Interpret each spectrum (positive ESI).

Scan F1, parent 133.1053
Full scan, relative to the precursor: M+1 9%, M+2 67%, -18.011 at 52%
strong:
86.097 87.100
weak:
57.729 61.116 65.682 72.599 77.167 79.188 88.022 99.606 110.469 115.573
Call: Ion formula C6H14NO2+; adduct and structure open. What was isolated is the M+1 isotope of that ion. tR 264 s. Energy setting: 35.

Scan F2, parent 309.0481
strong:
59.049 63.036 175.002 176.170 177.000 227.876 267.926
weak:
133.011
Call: Candidate ion formulas, none certain: C12H13N4O2S2+ (49% of fragment height). The spectrum may be mixed. tR 218 s. Energy setting: 35.

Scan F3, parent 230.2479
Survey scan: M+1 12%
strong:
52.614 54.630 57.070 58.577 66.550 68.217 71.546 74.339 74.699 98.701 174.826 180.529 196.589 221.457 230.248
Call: Ion formula C14H32NO+; adduct and structure open. This scan alone may not settle the call. Much of the strong signal is not assigned to this ion. tR 196 s. Energy setting: 35.

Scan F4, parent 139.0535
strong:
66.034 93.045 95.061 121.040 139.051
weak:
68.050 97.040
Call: Unassigned. tR 186 s. Energy setting: 35.

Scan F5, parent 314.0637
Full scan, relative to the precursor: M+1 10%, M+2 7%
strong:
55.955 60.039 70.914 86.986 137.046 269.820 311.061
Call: Ion formula probably C11H17KNO7+. This ion alone may not settle the call. Much of the strong signal is not assigned to this ion. tR 270 s. Energy setting: 35.

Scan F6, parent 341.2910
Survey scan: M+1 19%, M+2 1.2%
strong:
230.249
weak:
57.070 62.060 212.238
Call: Candidate ion formulas, none certain: C18H37N4O2+ (77% of fragment height). If right, neutral C18H36N4O2, [M+H]+. Under C18H37N4O2+: fragments: 230.249 C14H32NO+, 212.238 C14H30N+, 62.060 C2H8NO+, 57.070 C4H9+. tR 190 s. Energy setting: 35.

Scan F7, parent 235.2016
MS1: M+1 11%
strong:
59.049 [C3H7O+] 84.081 [C5H10N+] 101.060 [C5H9O2+] 102.092 [C5H12NO+] 134.118 [C6H16NO2+] 136.941 142.123 [C8H16NO+ loss of C3H11NO2] 160.134 [C8H18NO2+ loss of C3H9NO] 235.203 [C11H27N2O3+ (precursor)]
weak:
56.050 [C3H6N+] 83.090 91.954 98.097 [C6H12N+] 98.994
Call: Tentatively 1-[2-[bis(2-hydroxypropyl)amino]ethylamino]propan-2-ol, CC(O)CNCCN(CC(C)O)CC(C)O (C11H26N2O3, [M+H]+). tR 311 s. Energy setting: 35.
Structure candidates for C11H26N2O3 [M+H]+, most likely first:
1-[2-[bis(2-hydroxypropyl)amino]ethylamino]propan-2-ol, CC(O)CNCCN(CC(C)O)CC(C)O: 0.59
something else: 0.41

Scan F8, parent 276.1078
strong:
57.070 [C4H9+] 59.050 [C3H7O+] 71.086 [C5H11+] 85.102 [C6H13+] 138.055 [C7H8NO2+]
weak:
58.074 60.053 101.060 [C5H9O2+]
Call: Ion formula probably C11H18NO7+. The spectrum may be mixed. tR 271 s. Energy setting: 35.
Structure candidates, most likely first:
CC(O)=NC1C2OCC(O2)C(O)C1OC(C)C(=O)O as [M+H]+: 0.24
N-Acetylmuramic Acid, CC(=O)NC1C(O)OC(CO)C(O)C1OC(C)C(=O)O as [M+H-H2O]+: 0.21
C=CC(=O)N(C(C)=O)C1C(O)OC(CO)C(O)C1O as [M+H]+: 0.04
something else: 0.51

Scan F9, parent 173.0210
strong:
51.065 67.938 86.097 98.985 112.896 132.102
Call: Unassigned. tR 312 s. Energy setting: 35.

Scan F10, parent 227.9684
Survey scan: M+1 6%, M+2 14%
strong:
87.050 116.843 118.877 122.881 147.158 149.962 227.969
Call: Likely inorganic or metal-containing ion. tR 231 s. Energy setting: 35.

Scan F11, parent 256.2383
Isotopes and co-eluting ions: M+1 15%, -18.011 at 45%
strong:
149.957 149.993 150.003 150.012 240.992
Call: Ion formula probably C14H30N3O+. This ion alone may not settle the call. Much of the strong signal is not assigned to this ion. tR 195 s. Energy setting: 35.

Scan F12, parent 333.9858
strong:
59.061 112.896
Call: Likely inorganic or metal-containing ion. The spectrum may be mixed. tR 267 s. Energy setting: 35.

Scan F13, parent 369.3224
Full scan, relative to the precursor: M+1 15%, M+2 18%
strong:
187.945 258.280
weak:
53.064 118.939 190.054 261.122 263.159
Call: Candidate ion formulas, none certain: C20H41N4O2+ (46% of fragment height). tR 187 s. Energy setting: 35.

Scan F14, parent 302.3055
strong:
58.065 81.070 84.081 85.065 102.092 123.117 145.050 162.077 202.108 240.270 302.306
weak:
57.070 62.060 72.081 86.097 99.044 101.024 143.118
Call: Ion formula C18H40NO2+; adduct and structure open. This scan alone may not settle the call. The spectrum may be mixed. tR 175 s. Energy setting: 35.

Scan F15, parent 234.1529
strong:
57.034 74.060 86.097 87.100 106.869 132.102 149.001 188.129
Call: Tentatively Ile-Thr, CCC(C)C(N)C(=O)NC(C(=O)O)C(C)O or a related isomer (C10H20N2O4, [M+H]+). Likely class: Carboxylic acids and derivatives. What was isolated is the M+1 isotope of that ion. The spectrum may be mixed. tR 182 s. Energy setting: 35.

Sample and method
Species: Vibrio cholerae
Mass spectrometer: Thermo Fusion Orbitrap
Study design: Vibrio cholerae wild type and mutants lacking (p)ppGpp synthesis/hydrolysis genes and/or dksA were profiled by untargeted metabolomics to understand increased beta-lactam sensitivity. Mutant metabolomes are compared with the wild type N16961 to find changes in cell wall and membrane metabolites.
Method: hilic pos
Material: bacterial cells
Strain: N16961 background
Sample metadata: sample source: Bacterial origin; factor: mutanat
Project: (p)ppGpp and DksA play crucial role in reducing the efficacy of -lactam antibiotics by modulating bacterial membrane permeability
